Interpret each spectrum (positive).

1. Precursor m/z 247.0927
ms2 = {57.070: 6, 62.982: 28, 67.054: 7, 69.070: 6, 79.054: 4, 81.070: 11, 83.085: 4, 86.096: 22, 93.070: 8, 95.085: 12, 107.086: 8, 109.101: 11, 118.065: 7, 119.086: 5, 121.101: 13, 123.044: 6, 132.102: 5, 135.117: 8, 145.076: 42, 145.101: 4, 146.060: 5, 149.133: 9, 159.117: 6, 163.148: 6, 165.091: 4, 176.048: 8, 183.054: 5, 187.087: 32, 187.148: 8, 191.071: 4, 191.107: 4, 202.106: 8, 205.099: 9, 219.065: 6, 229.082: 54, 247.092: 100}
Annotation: Best ion formula, uncertain: C9H15N2O6+. The call may need more than this one scan. Retention 107 s.

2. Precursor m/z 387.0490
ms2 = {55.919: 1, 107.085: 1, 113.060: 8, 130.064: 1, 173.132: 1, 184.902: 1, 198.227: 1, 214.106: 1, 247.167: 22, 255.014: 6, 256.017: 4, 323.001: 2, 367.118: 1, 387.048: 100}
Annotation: By mass alone: 173.132 C13H17+, 113.060 C6H9O2+. Retention 106 s.

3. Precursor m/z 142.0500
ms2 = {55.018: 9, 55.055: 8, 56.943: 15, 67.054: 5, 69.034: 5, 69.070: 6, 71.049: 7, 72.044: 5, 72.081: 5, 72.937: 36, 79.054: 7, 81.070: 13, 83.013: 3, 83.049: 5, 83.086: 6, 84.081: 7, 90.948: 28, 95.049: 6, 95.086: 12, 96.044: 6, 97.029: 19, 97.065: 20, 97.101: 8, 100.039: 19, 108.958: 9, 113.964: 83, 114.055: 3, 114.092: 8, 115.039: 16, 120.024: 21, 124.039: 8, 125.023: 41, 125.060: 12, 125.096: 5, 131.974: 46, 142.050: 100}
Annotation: The ion is C6H8NO3+. This scan alone may not settle the call. Some main peaks are unassigned, so the spectrum may be mixed. Retention 108 s.

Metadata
Organism or sample type: Alternaria
Acquired on: Q Exactive
This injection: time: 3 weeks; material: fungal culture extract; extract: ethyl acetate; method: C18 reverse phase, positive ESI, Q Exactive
Dataset: Chemical and Genetic Fungal Diversity
